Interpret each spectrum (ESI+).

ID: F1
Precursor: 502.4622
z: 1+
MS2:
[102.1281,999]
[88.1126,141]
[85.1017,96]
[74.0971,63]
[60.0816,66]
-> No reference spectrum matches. Formula candidates: C33H60NO2+ (95% of fragment height). The first would be C33H59NO2 as [M+H]+. Under C33H60NO2+: assigned ions: 102.1281 C6H16N+, 88.1126 C5H14N+, 85.1017 C6H13+, 74.0971 C4H12N+, 60.0816 C3H10N+. The spectrum may be mixed. Retention 13.1 min. Energy setting: 30.

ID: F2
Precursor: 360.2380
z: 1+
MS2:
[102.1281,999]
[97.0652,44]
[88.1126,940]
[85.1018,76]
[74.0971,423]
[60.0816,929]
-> Best ion formula, uncertain: C18H34NO6+. This spectrum alone may not be enough to confirm it. Retention 13.2 min. Energy setting: 30.
Annotated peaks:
102.1281: C6H16N+
97.0652: C6H9O+
88.1126: C5H14N+
85.1018: C6H13+
74.0971: C4H12N+
60.0816: C3H10N+

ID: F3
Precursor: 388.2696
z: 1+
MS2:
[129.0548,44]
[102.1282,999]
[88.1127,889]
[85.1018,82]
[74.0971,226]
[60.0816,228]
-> Best ion formula, uncertain: C20H38NO6+. Retention 12.7 min. Energy setting: 30.
Annotated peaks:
129.0548: C6H9O3+
85.1018: C6H13+

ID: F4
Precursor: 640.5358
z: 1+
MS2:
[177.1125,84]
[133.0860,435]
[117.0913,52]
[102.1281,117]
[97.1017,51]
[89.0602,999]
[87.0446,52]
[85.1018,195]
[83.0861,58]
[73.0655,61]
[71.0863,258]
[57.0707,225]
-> [M+NH4]+ of C34H70O9; a weak lead is CCCCCCCCCCCCCCCCCCOCCOCCOCCOCCOCCOCCOCCOCCO or something close to it. Retention 13.5 min. Energy setting: 30.
Annotated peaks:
117.0913: C6H13O2+
97.1017: C7H13+
87.0446: C4H7O2+
85.1018: C6H13+
83.0861: C6H11+
73.0655: C4H9O+
71.0863: C5H11+
57.0707: C4H9+
Candidates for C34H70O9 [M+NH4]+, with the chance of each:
CCCCCCCCCCCCCCCCCCOCCOCCOCCOCCOCCOCCOCCOCCO: 62%
other: 38%

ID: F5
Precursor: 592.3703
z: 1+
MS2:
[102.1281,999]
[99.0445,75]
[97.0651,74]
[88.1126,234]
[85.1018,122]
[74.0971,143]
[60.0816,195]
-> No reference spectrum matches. Formula candidates: C29H54NO11+ (86% of fragment height). Under C29H54NO11+: fragments: 99.0445 C5H7O2+, 97.0651 C6H9O+, 85.1018 C6H13+. Retention 13.3 min. Energy setting: 30.

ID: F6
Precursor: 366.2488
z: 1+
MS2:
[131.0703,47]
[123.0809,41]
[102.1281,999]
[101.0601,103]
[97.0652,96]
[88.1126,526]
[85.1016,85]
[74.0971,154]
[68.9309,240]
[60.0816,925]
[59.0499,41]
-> Best ion formula, uncertain: C17H36NO7+. Retention 13.8 min. Energy setting: 30.
Annotated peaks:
131.0703: C6H11O3+
123.0809: C8H11O+
101.0601: C5H9O2+
97.0652: C6H9O+
85.1016: C6H13+
59.0499: C3H7O+

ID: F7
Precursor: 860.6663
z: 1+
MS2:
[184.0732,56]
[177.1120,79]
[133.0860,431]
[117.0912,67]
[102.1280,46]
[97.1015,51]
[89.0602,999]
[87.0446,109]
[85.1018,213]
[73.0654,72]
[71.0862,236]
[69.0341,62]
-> Ion C44H94NO14+, likely [M+NH4]+ of C44H90O14; structure open. Retention 13.0 min. Energy setting: 30.
Annotated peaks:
177.1120: C8H17O4+
133.0860: C6H13O3+
117.0912: C6H13O2+
97.1015: C7H13+
89.0602: C4H9O2+
87.0446: C4H7O2+
85.1018: C6H13+
73.0654: C4H9O+
71.0862: C5H11+
69.0341: C4H5O+
Candidates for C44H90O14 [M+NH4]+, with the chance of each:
CCCCCCCCCCCCCCCCCCOCCOCCOCCOCCOCCOCCOCCOCCOCCOCCOCCOCCOCCO: 51%
other: 49%

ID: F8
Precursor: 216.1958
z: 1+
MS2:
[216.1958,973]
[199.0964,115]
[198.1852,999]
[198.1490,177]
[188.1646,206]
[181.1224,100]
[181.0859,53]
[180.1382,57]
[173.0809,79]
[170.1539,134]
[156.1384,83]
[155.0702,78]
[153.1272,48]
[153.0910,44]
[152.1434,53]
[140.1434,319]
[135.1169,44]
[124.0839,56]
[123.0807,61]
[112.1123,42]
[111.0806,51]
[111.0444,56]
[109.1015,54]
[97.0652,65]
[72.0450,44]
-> Ion C12H26NO2+, likely [M+H]+ of C12H25NO2; structure open. The spectrum may be mixed. Retention 13.2 min. Energy setting: 30.
Annotated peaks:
216.1958: C12H26NO2+ precursor
198.1852: C12H24NO+
188.1646: C10H22NO2+
170.1539: C10H20NO+
156.1384: C9H18NO+
153.1272: C10H17O+
152.1434: C10H18N+
140.1434: C9H18N+
135.1169: C10H15+
112.1123: C7H14N+
111.0806: C7H11O+
109.1015: C8H13+
97.0652: C6H9O+
72.0450: C3H6NO+

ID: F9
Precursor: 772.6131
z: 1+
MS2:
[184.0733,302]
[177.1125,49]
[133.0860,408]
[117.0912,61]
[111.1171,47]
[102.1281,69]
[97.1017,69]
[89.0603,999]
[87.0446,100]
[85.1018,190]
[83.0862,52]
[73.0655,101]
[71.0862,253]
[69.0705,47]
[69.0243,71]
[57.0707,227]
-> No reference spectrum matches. No formula scored well. Fragments with one fitting formula: 133.0860 C6H13O3+, 117.0912 C6H13O2+, 102.1281 C6H16N+, 97.1017 C7H13+, 89.0603 C4H9O2+, 87.0446 C4H7O2+, 85.1018 C6H13+, 83.0862 C6H11+, 73.0655 C4H9O+, 71.0862 C5H11+. Possible markers: 133.0860 (polyethylene glycol unit), 89.0603 (polyethylene glycol unit). Retention 13.1 min. Energy setting: 30.

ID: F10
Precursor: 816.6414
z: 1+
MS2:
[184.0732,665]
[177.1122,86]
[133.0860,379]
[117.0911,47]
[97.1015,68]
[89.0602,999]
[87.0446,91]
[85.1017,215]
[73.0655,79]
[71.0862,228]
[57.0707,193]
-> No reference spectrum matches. No formula scored well. Fragments with one fitting formula: 133.0860 C6H13O3+, 97.1015 C7H13+, 89.0602 C4H9O2+, 87.0446 C4H7O2+, 85.1017 C6H13+, 73.0655 C4H9O+, 71.0862 C5H11+, 57.0707 C4H9+. Possible markers: 133.0860 (polyethylene glycol unit), 89.0602 (polyethylene glycol unit). Retention 13.0 min. Energy setting: 30.

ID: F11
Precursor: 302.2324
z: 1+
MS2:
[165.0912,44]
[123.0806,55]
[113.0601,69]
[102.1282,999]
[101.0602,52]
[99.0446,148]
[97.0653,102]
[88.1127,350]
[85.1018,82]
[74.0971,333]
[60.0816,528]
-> Best ion formula, uncertain: C16H32NO4+. The spectrum may be mixed. Retention 13.8 min. Energy setting: 30.
Annotated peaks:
165.0912: C10H13O2+
123.0806: C8H11O+
113.0601: C6H9O2+
101.0602: C5H9O2+
99.0446: C5H7O2+
97.0653: C6H9O+
85.1018: C6H13+

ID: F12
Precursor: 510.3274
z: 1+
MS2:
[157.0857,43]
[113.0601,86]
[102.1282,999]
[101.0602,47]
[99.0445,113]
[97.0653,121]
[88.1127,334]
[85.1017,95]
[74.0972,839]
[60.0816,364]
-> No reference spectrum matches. No formula scored well. Fragments with one fitting formula: 113.0601 C6H9O2+, 102.1282 C6H16N+, 99.0445 C5H7O2+, 97.0653 C6H9O+, 88.1127 C5H14N+, 85.1017 C6H13+, 74.0972 C4H12N+. The spectrum may be mixed. Retention 12.7 min. Energy setting: 30.

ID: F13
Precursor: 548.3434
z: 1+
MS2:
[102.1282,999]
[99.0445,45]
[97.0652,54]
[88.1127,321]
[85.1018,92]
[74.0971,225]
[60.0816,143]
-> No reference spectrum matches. Formula candidates: C27H50NO10+ (85% of fragment height). Under C27H50NO10+: main product ions: 99.0445 C5H7O2+, 97.0652 C6H9O+, 85.1018 C6H13+. Retention 13.8 min. Energy setting: 30.

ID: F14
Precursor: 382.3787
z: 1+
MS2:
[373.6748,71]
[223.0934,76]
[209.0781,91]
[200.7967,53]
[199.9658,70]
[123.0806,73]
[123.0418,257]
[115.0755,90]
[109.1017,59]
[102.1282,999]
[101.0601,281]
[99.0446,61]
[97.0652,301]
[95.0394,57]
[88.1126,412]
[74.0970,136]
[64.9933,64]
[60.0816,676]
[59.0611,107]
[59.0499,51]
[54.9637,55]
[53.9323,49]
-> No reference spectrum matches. Formula candidates: C23H48N3O+ (54% of fragment height). The first would be C23H47N3O as [M+H]+. Under C23H48N3O+: main product ions: 123.0806 C8H11O+, 109.1017 C8H13+, 102.1282 C6H16N+, 97.0652 C6H9O+, 88.1126 C5H14N+, 74.0970 C4H12N+, 60.0816 C3H10N+, 59.0611 C2H7N2+, 59.0499 C3H7O+. Retention 13.6 min. Energy setting: 30.

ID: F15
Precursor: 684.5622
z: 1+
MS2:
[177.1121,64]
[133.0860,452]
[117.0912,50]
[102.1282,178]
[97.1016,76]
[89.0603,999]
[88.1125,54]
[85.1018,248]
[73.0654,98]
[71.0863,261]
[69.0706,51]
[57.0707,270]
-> [M+NH4]+ of C36H74O10; a weak lead is CCCCCCCCCCCCCCCCCCOCCOCCOCCOCCOCCOCCOCCOCCOCCO or something close to it. Likely class: Organooxygen compounds. Retention 13.3 min. Energy setting: 30.
Annotated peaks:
117.0912: C6H13O2+
97.1016: C7H13+
85.1018: C6H13+
73.0654: C4H9O+
71.0863: C5H11+
69.0706: C5H9+
57.0707: C4H9+
Candidates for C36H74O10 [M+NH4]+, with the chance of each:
CCCCCCCCCCCCCCCCCCOCCOCCOCCOCCOCCOCCOCCOCCOCCO: 53%
other: 47%

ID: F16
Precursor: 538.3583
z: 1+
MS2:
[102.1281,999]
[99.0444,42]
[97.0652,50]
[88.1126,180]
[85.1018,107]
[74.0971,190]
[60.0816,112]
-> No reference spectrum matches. Formula candidates: C26H52NO10+ (72% of fragment height). Under C26H52NO10+: main product ions: 99.0444 C5H7O2+, 97.0652 C6H9O+, 85.1018 C6H13+. Retention 13.7 min. Energy setting: 30.

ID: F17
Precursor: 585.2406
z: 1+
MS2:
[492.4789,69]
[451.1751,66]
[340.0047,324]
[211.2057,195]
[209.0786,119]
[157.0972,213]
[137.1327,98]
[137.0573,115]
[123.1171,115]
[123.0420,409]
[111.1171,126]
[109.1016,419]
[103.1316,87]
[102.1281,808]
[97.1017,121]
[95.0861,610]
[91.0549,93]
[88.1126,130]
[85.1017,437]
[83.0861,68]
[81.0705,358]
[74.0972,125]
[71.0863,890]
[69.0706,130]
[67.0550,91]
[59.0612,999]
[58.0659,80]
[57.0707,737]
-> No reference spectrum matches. No formula scored well. Fragments with one fitting formula: 157.0972 C7H13N2O2+, 137.1327 C10H17+, 123.1171 C9H15+, 111.1171 C8H15+, 109.1016 C8H13+, 102.1281 C6H16N+, 97.1017 C7H13+, 95.0861 C7H11+, 91.0549 C7H7+, 88.1126 C5H14N+, 85.1017 C6H13+, 83.0861 C6H11+, 81.0705 C6H9+, 74.0972 C4H12N+, 71.0863 C5H11+, 69.0706 C5H9+, 67.0550 C5H7+. Retention 13.5 min. Energy setting: 30.

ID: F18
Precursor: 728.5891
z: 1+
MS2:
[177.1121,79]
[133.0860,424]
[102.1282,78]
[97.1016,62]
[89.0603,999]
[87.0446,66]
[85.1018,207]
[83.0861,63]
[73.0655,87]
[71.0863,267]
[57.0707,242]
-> [M+NH4]+ of C38H78O11; a weak lead is CCCCCCCCCCCCCCCCCCOCCOCCOCCOCCOCCOCCOCCOCCOCCOCCO or something close to it. Likely class: Organooxygen compounds. Retention 13.2 min. Energy setting: 30.
Annotated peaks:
97.1016: C7H13+
87.0446: C4H7O2+
85.1018: C6H13+
83.0861: C6H11+
73.0655: C4H9O+
71.0863: C5H11+
57.0707: C4H9+
Candidates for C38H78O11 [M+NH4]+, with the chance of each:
CCCCCCCCCCCCCCCCCCOCCOCCOCCOCCOCCOCCOCCOCCOCCOCCO: 70%
other: 30%

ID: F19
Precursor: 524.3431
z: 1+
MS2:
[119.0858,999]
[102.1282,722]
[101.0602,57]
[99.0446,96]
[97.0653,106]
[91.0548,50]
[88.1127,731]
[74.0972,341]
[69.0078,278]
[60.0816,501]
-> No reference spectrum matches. Formula candidates: C25H50NO10+ (72% of fragment height). Under C25H50NO10+: assigned ions: 119.0858 C9H11+, 101.0602 C5H9O2+, 99.0446 C5H7O2+, 97.0653 C6H9O+, 91.0548 C7H7+. The spectrum may be mixed. Retention 12.7 min. Energy setting: 30.

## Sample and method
Species: Homo sapiens
MS platform: Thermo Q Exactive Orbitrap
Strain: MiaPaCa-2
Extract: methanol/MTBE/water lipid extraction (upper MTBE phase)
Material: pancreatic cancer cells
Sample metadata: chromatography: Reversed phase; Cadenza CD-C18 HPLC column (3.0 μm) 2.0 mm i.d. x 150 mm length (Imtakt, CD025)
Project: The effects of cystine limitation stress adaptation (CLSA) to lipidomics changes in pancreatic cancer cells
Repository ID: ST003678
